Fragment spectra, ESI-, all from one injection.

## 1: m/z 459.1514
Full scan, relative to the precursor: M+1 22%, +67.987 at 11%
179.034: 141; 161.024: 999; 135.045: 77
[M-H]- of C20H28O12; a weak lead is CC(O)(CO)C(O)COC1OC(COC(=O)C=Cc2ccc(O)c(O)c2)C(O)C(O)C1O or something close to it. Confidence 0.51. Elutes at 204 s. Collision energy 30.
Peak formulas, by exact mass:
  135.045 C8H7O2-
  161.024 C9H5O3-

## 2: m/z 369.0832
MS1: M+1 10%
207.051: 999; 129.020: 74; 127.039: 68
C16H17O10-; most likely C16H18O10 as [M-H]-. No structure assigned. Confidence 1.00. Elutes at 206 s. Collision energy 30.
Ranked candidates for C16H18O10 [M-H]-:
  0.12 O=C(C=Cc1ccc(O)c(O)c1)OC1CC(O)(C(=O)O)C(O)C(O)C1O
  0.06 O=C(C=Cc1ccc(O)c(O)c1)OC1C(O)C(O)CC(O)(C(=O)O)C1O (in silico)
  0.82 something else
Peak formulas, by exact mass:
  129.020 C5H5O4-
  207.051 C7H11O7- (C9H6O3 lost)

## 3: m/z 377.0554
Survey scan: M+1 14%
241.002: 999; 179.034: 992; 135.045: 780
Ion formula C14H17O10S-; adduct and structure open. Confidence 0.98. Elutes at 206 s. Collision energy 30.
Peak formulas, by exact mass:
  135.045 C8H7O2-
  179.034 C9H7O4- (C5H10O6S lost)
  241.002 C6H9O8S- (C8H8O2 lost)

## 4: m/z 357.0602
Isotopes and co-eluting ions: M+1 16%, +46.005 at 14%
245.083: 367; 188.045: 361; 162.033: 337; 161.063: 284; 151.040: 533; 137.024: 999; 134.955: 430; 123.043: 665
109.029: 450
Tentative composition C16H12F3O6-. Confidence 0.60. Elutes at 206 s. Collision energy 30.
Ranked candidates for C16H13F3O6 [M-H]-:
  0.39 Oc1cc(O)c2c(c1)OC(c1ccc(O)c(O)c1)C(O)(C(F)(F)F)C2
  0.61 something else
Peak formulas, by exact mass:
  109.029 C6H5O2-
  123.043 C5H6F3-
  137.024 C7H5O3-
  188.045 C9H7F3O-•

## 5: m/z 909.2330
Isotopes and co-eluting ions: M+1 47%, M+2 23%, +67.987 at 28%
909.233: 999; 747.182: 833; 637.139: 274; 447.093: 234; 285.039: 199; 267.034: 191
C40H45O24-; most likely C40H46O24 as [M-H]-. No structure assigned. Elutes at 208 s. Collision energy 30.

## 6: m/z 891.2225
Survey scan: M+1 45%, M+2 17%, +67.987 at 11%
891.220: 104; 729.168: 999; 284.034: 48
Tentative composition C40H43O23-. This ion alone may not settle the call. Confidence 0.78. Elutes at 209 s. Collision energy 30.
Peak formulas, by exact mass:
  729.168 C34H33O18- (C6H10O5 lost)
  891.220 C40H43O23- (precursor)

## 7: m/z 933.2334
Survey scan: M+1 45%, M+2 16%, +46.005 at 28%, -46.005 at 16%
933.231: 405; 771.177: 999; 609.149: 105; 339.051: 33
Tentative composition C42H45O24-. Confidence 0.51. Elutes at 210 s. Collision energy 30.
Peak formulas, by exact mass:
  771.177 C36H35O19- (C6H10O5 lost)
  933.231 C42H45O24- (precursor)

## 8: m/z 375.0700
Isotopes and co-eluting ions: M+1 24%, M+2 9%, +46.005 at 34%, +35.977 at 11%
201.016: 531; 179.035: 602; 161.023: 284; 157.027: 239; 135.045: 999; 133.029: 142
[M+Na-2H]- of C16H18O9, probably Chlorogenic Acid, O=C(C=Cc1ccc(O)c(O)c1)OC1CC(O)(C(=O)O)CC(O)C1O. Class: Cinnamic acids and derivatives. This ion alone may not settle the call. Confidence 0.80. Elutes at 213 s. Collision energy 30.
Peak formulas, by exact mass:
  133.029 C8H5O2- from *C=Cc1ccc(O)c(O)c1
  135.045 C8H7O2- from *C=Cc1ccc(O)c(O)c1
  157.027 C8H6NaO2-
  179.035 C9H7O4- caffeate

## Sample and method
Species: Ipomoea batatas
Mass spectrometer: Shimadzu LCMS-9030
Study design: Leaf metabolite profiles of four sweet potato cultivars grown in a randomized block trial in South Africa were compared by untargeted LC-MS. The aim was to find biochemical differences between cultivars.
Strain: Bellevue
Extract: 80% methanol
Material: leaves
Method: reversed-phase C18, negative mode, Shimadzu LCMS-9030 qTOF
Sample metadata: number: 4
Dataset: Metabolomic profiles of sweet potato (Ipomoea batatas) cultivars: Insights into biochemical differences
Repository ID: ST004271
